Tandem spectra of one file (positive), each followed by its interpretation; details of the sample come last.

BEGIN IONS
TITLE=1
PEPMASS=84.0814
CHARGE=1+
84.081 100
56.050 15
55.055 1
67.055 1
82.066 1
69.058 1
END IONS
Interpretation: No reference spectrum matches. No formula scored well. Losses from the precursor: C2H4 to 56.050. By mass alone: 67.055 C5H7+. tR 15.8 min. Energy setting: 35.

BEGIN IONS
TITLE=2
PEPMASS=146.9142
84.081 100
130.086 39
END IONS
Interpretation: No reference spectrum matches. No formula scored well. The spectrum may be mixed. tR 15.9 min. Energy setting: 35.

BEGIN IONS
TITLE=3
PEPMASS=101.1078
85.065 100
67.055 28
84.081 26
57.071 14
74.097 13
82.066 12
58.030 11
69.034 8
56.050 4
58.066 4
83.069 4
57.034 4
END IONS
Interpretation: Composition C5H13N2+; not identified further. Another ion of the same compound would help confirm this. The spectrum may be mixed. tR 15.9 min. Energy setting: 35.

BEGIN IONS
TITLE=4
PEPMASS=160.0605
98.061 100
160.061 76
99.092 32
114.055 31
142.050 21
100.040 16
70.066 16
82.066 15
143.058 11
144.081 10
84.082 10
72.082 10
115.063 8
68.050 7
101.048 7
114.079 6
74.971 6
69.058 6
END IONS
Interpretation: Ion C6H10NO4+, likely [M+H]+ of C6H9NO4; structure open. Estimated probability 0.84. tR 15.9 min. Energy setting: 35.
Peak formulas, by exact mass: 68.050 C4H6N+; 70.066 C4H8N+; 72.082 C4H10N+; 82.066 C5H8N+; 98.061 C5H8NO+; 100.040 C4H6NO2+; 114.055 C5H8NO2+; 142.050 C6H8NO3+; 160.061 C6H10NO4+ precursor

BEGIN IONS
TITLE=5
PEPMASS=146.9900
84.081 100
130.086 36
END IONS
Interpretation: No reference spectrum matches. No formula scored well. The spectrum may be mixed. tR 16.0 min. Energy setting: 35.

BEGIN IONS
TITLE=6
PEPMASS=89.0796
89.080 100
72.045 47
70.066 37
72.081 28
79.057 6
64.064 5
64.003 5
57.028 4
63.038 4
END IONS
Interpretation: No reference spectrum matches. No formula scored well. tR 16.0 min. Energy setting: 35.

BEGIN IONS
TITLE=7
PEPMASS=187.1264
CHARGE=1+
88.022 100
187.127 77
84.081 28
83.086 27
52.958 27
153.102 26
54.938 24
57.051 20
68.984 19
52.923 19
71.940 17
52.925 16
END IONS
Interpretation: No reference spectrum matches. Tentative formulas, best first: C9H19N2S+ 0.33. By mass alone: 84.081 C5H10N+, 83.086 C6H11+. tR 16.2 min. Energy setting: 35.

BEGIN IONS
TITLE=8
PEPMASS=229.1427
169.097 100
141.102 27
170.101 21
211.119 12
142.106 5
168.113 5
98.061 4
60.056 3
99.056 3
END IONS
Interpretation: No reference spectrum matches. No formula scored well. By mass alone: 169.097 C8H13N2O2+. The spectrum may be mixed. tR 16.2 min. Energy setting: 35.

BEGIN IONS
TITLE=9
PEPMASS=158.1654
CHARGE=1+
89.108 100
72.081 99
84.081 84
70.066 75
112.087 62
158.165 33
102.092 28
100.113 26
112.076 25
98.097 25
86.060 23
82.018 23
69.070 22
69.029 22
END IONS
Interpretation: Ion C8H20N3+, likely [M+H]+ of C8H19N3; structure open. Estimated probability 0.90. The spectrum may be mixed. tR 16.2 min. Energy setting: 35.
Peak formulas, by exact mass: 69.070 C5H9+; 70.066 C4H8N+; 72.081 C4H10N+; 84.081 C5H10N+; 89.108 C4H13N2+; 98.097 C6H12N+; 100.113 C6H14N+; 158.165 C8H20N3+ precursor
Ranked candidates for C8H19N3 [M+H]+: NCC=CCNCCCCN (in silico): 15%; CNCCCNCC=CCN (in silico): 3%; not listed: 82%

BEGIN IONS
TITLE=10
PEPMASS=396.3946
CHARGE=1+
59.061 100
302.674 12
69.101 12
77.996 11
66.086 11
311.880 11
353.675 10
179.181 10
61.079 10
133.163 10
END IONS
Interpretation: Ion formula probably C24H50N3O+. Another ion of the same compound would help confirm this. Estimated probability 0.53. tR 16.3 min. Energy setting: 35.
Peak formulas, by exact mass: 59.061 C2H7N2+; 179.181 C13H23+

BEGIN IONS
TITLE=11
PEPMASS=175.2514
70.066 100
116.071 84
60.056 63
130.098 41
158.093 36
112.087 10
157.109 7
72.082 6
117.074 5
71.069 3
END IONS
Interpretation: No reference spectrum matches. No formula scored well. The spectrum may be mixed. tR 16.4 min. Energy setting: 35.

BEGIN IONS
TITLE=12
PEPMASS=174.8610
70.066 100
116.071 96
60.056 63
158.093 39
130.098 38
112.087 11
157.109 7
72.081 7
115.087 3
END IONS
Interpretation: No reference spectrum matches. No formula scored well. The spectrum may be mixed. tR 16.5 min. Energy setting: 35.

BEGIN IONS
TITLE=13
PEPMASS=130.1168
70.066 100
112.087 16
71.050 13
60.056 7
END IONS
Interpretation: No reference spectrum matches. No formula scored well. The spectrum may be mixed. tR 16.5 min. Energy setting: 35.

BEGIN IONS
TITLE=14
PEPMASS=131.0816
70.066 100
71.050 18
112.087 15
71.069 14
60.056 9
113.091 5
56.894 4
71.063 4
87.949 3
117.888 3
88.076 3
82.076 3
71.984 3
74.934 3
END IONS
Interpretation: Composition C5H11N2O2+; not identified further. A better scan would help confirm this. Estimated probability 0.95. The spectrum may be mixed. tR 16.5 min. Energy setting: 35.
Peak formulas, by exact mass: 70.066 C4H8N+; 71.050 C4H7O+

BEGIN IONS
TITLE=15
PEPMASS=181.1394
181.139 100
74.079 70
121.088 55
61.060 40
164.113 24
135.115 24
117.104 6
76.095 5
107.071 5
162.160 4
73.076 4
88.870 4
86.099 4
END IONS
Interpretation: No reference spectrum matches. No formula scored well. Losses from the precursor: NH3 to 164.113. tR 16.6 min. Energy setting: 35.

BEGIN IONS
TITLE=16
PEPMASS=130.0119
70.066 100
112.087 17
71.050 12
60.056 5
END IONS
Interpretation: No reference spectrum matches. No formula scored well. The spectrum may be mixed. tR 16.6 min. Energy setting: 35.

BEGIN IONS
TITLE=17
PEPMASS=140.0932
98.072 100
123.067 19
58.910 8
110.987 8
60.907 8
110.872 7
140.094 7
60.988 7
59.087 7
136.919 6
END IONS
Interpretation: Ion C5H10N5+, likely [M+H]+ of C5H9N5; structure open. Estimated probability 0.89. tR 16.6 min. Energy setting: 35.
Peak formulas, by exact mass: 98.072 C4H8N3+; 123.067 C5H7N4+; 140.094 C5H10N5+ precursor
Ranked candidates for C5H9N5 [M+H]+: 5-amino-4-methylpyrazole-1-carboximidamide, Cc1cnn(C(=N)N)c1N: 22%; 2-amino-3-methylimidazole-4-carboximidamide, Cn1c(C(=N)N)cnc1N: 3%; not listed: 75%

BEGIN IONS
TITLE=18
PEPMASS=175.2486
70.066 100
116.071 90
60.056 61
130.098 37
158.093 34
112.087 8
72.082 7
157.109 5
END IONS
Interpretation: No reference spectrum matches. No formula scored well. The spectrum may be mixed. tR 16.6 min. Energy setting: 35.

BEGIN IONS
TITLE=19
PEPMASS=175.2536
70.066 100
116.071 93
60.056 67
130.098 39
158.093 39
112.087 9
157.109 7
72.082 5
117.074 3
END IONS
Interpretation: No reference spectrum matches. No formula scored well. The spectrum may be mixed. tR 16.6 min. Energy setting: 35.

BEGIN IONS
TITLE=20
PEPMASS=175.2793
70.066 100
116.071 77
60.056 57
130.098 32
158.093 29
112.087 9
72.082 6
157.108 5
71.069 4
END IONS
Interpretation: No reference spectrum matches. No formula scored well. The spectrum may be mixed. tR 16.6 min. Energy setting: 35.

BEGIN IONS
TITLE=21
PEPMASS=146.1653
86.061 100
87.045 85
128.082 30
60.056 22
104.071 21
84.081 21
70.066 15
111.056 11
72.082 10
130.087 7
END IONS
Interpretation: Composition C7H20N3+; not identified further. Much of the strong signal is not assigned to this ion. The spectrum may be mixed. tR 16.6 min. Energy setting: 35.

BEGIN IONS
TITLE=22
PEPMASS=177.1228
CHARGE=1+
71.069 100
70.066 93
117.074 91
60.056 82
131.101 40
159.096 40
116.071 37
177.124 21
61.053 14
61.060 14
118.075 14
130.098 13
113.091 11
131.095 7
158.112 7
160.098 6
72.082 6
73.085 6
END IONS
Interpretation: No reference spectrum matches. No formula scored well. By mass alone: 130.098 C5H12N3O+, 116.071 C5H10NO2+, 72.082 C4H10N+, 70.066 C4H8N+. tR 16.6 min. Energy setting: 35.

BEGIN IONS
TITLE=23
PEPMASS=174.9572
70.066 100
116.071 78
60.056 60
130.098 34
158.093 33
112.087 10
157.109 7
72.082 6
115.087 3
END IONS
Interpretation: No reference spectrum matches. No formula scored well. The spectrum may be mixed. tR 16.7 min. Energy setting: 35.

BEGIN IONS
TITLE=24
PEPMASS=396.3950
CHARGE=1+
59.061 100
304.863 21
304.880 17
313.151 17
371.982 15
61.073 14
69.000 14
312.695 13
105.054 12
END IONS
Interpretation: Ion formula probably C24H50N3O+. Another ion of the same compound would help confirm this. Much of the strong signal is not assigned to this ion. tR 16.7 min. Energy setting: 35.

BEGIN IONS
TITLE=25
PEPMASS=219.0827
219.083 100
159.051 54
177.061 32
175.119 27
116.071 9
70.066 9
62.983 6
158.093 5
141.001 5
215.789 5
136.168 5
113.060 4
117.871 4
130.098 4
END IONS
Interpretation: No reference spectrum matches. No formula scored well. tR 16.8 min. Energy setting: 35.

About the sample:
Organism: Bacteroides fragilis
Instrument: Thermo Q-Exactive HF
Treatment: 13C-labelled inulin tracer
Material: microbial cells
Time: 24 h
Strain: ATCC 25285
Method: HILIC-HRMS
Sample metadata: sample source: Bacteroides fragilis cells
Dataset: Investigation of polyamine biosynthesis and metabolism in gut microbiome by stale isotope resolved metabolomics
